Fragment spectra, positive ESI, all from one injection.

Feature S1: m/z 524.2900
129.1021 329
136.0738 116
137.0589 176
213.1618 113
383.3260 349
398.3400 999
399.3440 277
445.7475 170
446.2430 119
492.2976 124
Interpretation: Mass differences fit C6H6 to 446.2430. Small ions: 129.1021 C6H13N2O+. RT = 267 s

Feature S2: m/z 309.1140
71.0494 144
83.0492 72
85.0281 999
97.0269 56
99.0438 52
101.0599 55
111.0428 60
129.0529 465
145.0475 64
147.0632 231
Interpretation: Small ions: 101.0599 C5H9O2+, 85.0281 C4H5O2+, 83.0492 C5H7O+, 71.0494 C4H7O+. RT = 268 s

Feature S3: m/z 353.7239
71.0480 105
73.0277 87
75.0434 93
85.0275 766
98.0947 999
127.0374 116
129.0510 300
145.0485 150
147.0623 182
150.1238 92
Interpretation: Small ions: 150.1238 C5H16N3O2+, 75.0434 C3H7O2+. RT = 270 s

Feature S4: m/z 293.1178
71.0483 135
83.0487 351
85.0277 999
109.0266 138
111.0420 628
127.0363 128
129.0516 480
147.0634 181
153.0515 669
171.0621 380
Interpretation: Not annotated. RT = 272 s

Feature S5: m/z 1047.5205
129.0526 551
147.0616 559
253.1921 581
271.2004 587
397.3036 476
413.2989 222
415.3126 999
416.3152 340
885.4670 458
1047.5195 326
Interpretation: Mass differences fit C6H10O5 to 885.4670. RT = 278 s

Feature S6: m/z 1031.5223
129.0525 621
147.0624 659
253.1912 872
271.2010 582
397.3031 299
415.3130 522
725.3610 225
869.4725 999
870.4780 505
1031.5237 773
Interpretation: Mass differences fit C6H10O5 to 869.4725. RT = 279 s

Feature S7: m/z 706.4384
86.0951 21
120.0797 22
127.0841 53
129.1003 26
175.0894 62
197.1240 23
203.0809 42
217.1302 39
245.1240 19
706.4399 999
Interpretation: No confident match or formula. RT = 280 s

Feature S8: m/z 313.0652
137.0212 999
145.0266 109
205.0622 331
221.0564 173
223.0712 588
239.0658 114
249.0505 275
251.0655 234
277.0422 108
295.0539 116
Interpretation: Mass differences fit H2O to 295.0539, C2H2O3 to 239.0658. RT = 285 s

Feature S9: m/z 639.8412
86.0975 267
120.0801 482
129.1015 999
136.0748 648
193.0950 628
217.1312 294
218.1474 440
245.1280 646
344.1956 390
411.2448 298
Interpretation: Small ions: 120.0801 C8H10N+. Commonly read as 120.0801 (phenylalanine immonium), though other structures fit. RT = 287 s

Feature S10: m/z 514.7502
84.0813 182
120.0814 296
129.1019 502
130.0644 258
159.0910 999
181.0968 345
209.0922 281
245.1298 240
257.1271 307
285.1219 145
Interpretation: Small ions: 159.0910 C10H11N2+, 120.0814 C8H10N+, 84.0813 C5H10N+. Commonly read as 159.0910 (tryptophan immonium), 120.0814 (phenylalanine immonium), 84.0813 (lysine or pipecolate immonium), though other structures fit. RT = 287 s

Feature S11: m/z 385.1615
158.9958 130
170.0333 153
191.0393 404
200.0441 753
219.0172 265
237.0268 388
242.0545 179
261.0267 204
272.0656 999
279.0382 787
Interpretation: Ion formula probably C20H26NaO6+. This ion alone may not settle the call. Much of the strong signal is not assigned to this ion. RT = 288 s

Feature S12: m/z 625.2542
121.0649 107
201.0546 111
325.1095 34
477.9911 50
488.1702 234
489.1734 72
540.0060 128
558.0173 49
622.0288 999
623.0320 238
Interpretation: Ion formula probably C36H37N2O8+. Much of the strong signal is not assigned to this ion. RT = 291 s

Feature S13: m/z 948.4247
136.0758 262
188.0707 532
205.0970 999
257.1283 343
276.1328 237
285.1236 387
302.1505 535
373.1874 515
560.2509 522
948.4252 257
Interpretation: Ion formula probably C49H58N9O11+. RT = 292 s.
Peaks:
136.0758 = C8H10NO+
188.0707 = C11H10NO2+
205.0970 = C11H13N2O2+
257.1283 = C15H17N2O2+
285.1236 = C16H17N2O3+
302.1505 = C16H20N3O3+
948.4252 = C49H58N9O11+ precursor

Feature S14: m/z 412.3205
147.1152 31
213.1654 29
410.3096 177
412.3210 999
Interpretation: Ion formula probably C27H42NO2+. RT = 292 s

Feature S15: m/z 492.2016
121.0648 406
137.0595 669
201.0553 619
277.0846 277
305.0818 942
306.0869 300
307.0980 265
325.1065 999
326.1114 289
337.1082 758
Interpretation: Tentatively COc1cc(C2Oc3c(OC)cc(C=CC(=O)NCCc4ccc(O)cc4)cc3C2CO)ccc1O (C28H29NO7, [M+H]+). RT = 295 s.
Peaks:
121.0648 = C8H9O+
137.0595 = C8H9O2+
201.0553 = C12H9O3+
305.0818 = C19H13O4+
325.1065 = C19H17O5+
337.1082 = C20H17O5+
Chance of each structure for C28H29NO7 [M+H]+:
COc1cc(C2Oc3c(OC)cc(C=CC(=O)NCCc4ccc(O)cc4)cc3C2CO)ccc1O 52%
something else 48%

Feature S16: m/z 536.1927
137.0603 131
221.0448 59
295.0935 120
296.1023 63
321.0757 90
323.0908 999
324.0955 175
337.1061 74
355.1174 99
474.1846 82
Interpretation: Ion formula probably C29H30NO9+. RT = 297 s.
Peaks:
137.0603 = C8H9O2+
221.0448 = C11H9O5+
321.0757 = C19H13O5+
323.0908 = C19H15O5+
337.1061 = C20H17O5+
355.1174 = C20H19O6+

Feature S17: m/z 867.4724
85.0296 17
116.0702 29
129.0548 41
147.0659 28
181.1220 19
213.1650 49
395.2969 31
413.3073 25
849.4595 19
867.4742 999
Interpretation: Mass differences fit H2O to 849.4595. Small ions: 129.0548 C6H9O3+, 116.0702 C5H10NO2+. RT = 299 s

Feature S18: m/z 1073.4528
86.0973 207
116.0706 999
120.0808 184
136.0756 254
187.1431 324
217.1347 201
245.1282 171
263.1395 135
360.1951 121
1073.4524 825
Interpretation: Small ions: 136.0756 C8H10NO+, 120.0808 C8H10N+, 116.0706 C5H10NO2+. Commonly read as 136.0756 (tyrosine immonium), 120.0808 (phenylalanine immonium), though other structures fit. RT = 300 s

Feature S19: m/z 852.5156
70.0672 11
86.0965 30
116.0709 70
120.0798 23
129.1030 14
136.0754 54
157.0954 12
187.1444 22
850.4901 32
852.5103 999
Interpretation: Small ions: 136.0754 C8H10NO+, 116.0709 C5H10NO2+, 86.0965 C5H12N+. Commonly read as 136.0754 (tyrosine immonium), 86.0965 (leucine or isoleucine immonium), though other structures fit. RT = 305 s

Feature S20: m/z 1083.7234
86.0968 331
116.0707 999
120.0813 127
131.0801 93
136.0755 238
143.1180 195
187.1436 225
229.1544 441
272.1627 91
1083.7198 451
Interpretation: Small ions: 143.1180 C7H15N2O+, 136.0755 C8H10NO+, 120.0813 C8H10N+, 116.0707 C5H10NO2+, 86.0968 C5H12N+. Commonly read as 136.0755 (tyrosine immonium), 86.0968 (leucine or isoleucine immonium), though other structures fit. RT = 308 s

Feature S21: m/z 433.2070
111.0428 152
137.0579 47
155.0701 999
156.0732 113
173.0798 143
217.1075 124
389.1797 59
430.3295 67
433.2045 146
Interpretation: Tentatively 1,4,7,14,17,20-hexaoxacyclohexacosane-8,13,21,26-tetrone, O=C1CCCCC(=O)OCCOCCOC(=O)CCCCC(=O)OCCOCCO1 (C20H32O10, [M+H]+). RT = 308 s.
Peaks:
155.0701 = C8H11O3+
217.1075 = C10H17O5+
389.1797 = C18H29O9+ (loss of C2H4O)
433.2045 = C20H33O10+ precursor
Chance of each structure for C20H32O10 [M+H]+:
1,4,7,14,17,20-hexaoxacyclohexacosane-8,13,21,26-tetrone, O=C1CCCCC(=O)OCCOCCOC(=O)CCCCC(=O)OCCOCCO1 65%
something else 35%

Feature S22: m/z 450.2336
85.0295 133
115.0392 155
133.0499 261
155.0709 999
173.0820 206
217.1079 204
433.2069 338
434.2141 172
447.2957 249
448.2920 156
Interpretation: Ion formula probably C20H36NO10+. RT = 309 s.
Peaks:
115.0392 = C5H7O3+
133.0499 = C5H9O4+
155.0709 = C8H11O3+
217.1079 = C10H17O5+
433.2069 = C20H33O10+ (loss of NH3)
434.2141 = C20H34O10+•
Chance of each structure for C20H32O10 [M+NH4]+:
1,4,7,14,17,20-hexaoxacyclohexacosane-8,13,21,26-tetrone, O=C1CCCCC(=O)OCCOCCOC(=O)CCCCC(=O)OCCOCCO1 23%
something else 77%

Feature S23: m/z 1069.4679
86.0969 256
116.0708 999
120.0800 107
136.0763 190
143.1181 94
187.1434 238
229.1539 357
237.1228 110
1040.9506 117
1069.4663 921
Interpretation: Small ions: 143.1181 C7H15N2O+, 136.0763 C8H10NO+, 116.0708 C5H10NO2+, 86.0969 C5H12N+. Commonly read as 136.0763 (tyrosine immonium), 86.0969 (leucine or isoleucine immonium), though other structures fit. RT = 309 s

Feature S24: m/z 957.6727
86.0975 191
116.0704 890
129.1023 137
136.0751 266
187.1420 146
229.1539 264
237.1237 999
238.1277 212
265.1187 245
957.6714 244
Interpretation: Small ions: 129.1023 C6H13N2O+, 116.0704 C5H10NO2+. RT = 310 s

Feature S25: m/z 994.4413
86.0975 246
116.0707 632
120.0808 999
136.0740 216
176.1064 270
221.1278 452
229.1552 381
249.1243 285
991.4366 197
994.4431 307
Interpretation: Small ions: 120.0808 C8H10N+, 116.0707 C5H10NO2+. Commonly read as 120.0808 (phenylalanine immonium), though other structures fit. RT = 310 s

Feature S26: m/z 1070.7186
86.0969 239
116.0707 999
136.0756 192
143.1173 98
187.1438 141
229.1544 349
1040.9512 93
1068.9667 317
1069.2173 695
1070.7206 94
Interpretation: Small ions: 136.0756 C8H10NO+, 116.0707 C5H10NO2+, 86.0969 C5H12N+. Commonly read as 136.0756 (tyrosine immonium), 86.0969 (leucine or isoleucine immonium), though other structures fit. RT = 312 s

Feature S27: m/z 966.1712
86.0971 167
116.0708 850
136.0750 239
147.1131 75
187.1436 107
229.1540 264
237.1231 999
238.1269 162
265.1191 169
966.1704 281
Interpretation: Small ions: 147.1131 C6H15N2O2+, 116.0708 C5H10NO2+, 86.0971 C5H12N+. Commonly read as 86.0971 (leucine or isoleucine immonium), though other structures fit. RT = 315 s

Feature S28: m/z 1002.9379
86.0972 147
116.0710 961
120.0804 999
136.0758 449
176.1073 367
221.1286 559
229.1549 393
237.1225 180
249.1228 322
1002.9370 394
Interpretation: Small ions: 136.0758 C8H10NO+, 120.0804 C8H10N+, 116.0710 C5H10NO2+. Commonly read as 136.0758 (tyrosine immonium), 120.0804 (phenylalanine immonium), though other structures fit. RT = 315 s

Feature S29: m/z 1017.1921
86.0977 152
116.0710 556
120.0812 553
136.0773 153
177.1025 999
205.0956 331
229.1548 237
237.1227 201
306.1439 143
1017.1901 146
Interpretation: Small ions: 120.0812 C8H10N+, 116.0710 C5H10NO2+. Commonly read as 120.0812 (phenylalanine immonium), though other structures fit. RT = 315 s

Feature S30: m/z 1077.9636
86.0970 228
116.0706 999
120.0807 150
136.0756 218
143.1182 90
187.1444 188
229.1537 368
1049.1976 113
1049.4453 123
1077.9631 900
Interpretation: Small ions: 143.1182 C7H15N2O+, 136.0756 C8H10NO+, 120.0807 C8H10N+, 116.0706 C5H10NO2+, 86.0970 C5H12N+. Commonly read as 136.0756 (tyrosine immonium), 120.0807 (phenylalanine immonium), 86.0970 (leucine or isoleucine immonium), though other structures fit. RT = 318 s

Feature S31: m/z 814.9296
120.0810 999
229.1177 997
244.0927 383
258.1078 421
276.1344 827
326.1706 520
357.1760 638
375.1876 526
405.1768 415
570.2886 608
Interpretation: Small ions: 120.0810 C8H10N+. Commonly read as 120.0810 (phenylalanine immonium), though other structures fit. RT = 318 s

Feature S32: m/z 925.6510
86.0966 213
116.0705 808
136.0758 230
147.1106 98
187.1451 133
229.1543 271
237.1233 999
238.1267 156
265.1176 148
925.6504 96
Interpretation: Small ions: 136.0758 C8H10NO+, 116.0705 C5H10NO2+, 86.0966 C5H12N+. Commonly read as 136.0758 (tyrosine immonium), 86.0966 (leucine or isoleucine immonium), though other structures fit. RT = 318 s

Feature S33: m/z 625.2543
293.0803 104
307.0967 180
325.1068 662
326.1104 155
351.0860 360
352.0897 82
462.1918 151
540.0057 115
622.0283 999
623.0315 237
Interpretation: The ion is C36H37N2O8+. RT = 321 s

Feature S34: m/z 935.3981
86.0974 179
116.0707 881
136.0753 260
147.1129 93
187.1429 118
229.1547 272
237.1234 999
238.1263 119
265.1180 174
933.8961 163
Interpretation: Small ions: 147.1129 C6H15N2O2+, 116.0707 C5H10NO2+. RT = 324 s

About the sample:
Source given for the study: food metagenome
MS platform: maXis
Preparation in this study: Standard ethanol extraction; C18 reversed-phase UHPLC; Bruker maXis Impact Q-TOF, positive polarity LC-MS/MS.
This injection: extract: ethanol; method: C18 RP-UHPLC, positive mode, maXis Impact
Data set: GFOP - Food - Plate12 fruit vegetable
Repository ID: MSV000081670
